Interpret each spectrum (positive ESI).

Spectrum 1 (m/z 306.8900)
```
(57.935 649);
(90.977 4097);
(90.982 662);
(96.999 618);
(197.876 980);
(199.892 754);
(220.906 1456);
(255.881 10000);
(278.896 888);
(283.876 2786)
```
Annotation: Reads as inorganic or metal-containing ion. Estimated probability 0.80. It comes off at 972 s.

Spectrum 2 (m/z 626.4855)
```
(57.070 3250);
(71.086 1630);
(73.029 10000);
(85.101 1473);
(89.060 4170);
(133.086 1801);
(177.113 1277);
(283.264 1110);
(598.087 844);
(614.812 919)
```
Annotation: Ion formula probably C32H68NO10+. Estimated probability 0.61. It comes off at 1075 s.
Ranked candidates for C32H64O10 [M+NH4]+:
- 0.08 CCCCCCCCCCCCCCCC(=O)OCCOCCOCCOCCOCCOCCOCCOCCO
- 0.05 CCCCCCCCCCCCCOCCOCCOCCOCCOCCOCCOCCOCCC(=O)OCC
- 0.87 none of these
Annotated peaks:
- 57.070 = C4H9+
- 71.086 = C5H11+
- 73.029 = C3H5O2+
- 85.101 = C6H13+
- 89.060 = C4H9O2+
- 133.086 = C6H13O3+
- 177.113 = C8H17O4+
- 283.264 = C18H35O2+

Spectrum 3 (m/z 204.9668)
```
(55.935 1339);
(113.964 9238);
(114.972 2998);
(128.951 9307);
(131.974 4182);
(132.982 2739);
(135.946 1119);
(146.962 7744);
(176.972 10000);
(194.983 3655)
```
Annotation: Reads as inorganic or metal-containing ion. Estimated probability 0.80. It comes off at 1087 s.

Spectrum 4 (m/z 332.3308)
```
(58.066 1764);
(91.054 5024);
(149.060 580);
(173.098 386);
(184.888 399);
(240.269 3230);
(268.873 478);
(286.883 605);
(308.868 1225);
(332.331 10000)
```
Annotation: [M]+ of C23H42N: Benzyl-dimethyl-tetradecylammonium, CCCCCCCCCCCCCC[N+](C)(C)Cc1ccccc1, or an isomer much like it. Likely class: Benzene and substituted derivatives. This scan alone may not settle the call. Estimated probability 0.91. It comes off at 1090 s.
Ranked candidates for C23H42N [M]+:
- 0.91 Benzyl-dimethyl-tetradecylammonium, CCCCCCCCCCCCCC[N+](C)(C)Cc1ccccc1
- 0.09 none of these
Annotated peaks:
- 58.066 = C3H8N+
- 91.054 = C7H7+
- 240.269 = C16H34N+ loss of C7H8
- 332.331 = C23H42N+ (precursor)

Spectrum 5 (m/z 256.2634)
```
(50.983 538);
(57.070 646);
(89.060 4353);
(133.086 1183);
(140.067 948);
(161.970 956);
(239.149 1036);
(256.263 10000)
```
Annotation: Not annotated. It comes off at 1126 s.

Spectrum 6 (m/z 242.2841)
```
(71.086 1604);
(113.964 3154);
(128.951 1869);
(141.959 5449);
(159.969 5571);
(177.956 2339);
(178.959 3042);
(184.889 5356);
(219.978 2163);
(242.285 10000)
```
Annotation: The ion is C16H36N+. Much of the strong signal is not assigned to this ion. It comes off at 1138 s.

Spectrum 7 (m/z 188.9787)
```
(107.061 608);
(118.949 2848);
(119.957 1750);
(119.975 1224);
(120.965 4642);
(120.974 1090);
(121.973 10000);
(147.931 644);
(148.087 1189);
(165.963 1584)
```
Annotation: Reads as inorganic or metal-containing ion. Estimated probability 0.80. It comes off at 1155 s.

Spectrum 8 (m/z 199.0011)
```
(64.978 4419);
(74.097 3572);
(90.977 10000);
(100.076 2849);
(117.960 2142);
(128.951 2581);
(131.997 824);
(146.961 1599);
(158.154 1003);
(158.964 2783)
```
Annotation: Unassigned. It comes off at 1237 s.

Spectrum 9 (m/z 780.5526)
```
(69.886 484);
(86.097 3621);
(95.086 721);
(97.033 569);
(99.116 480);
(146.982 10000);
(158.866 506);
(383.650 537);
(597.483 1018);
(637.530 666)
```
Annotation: Likely formula C42H80NO8P ([M+Na]+, ion C42H80NNaO8P+). Likely class: Glycerophospholipids. Estimated probability 0.74. It comes off at 1267 s.
Annotated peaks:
- 86.097 = C5H12N+
- 95.086 = C7H11+
- 99.116 = C7H15+
- 146.982 = C2H5NaO4P+

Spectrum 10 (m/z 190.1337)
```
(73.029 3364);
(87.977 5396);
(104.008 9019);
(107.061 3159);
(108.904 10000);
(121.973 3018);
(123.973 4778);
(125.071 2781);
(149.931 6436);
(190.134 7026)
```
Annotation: Not annotated. It comes off at 1379 s.

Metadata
Instrument: Q-Exactive plus
Sample metadata: method: MS1 resolution 35K, TOP4; dose: 0.0001 relative concentration; run type: standard; material: NIST standard mixture
Project: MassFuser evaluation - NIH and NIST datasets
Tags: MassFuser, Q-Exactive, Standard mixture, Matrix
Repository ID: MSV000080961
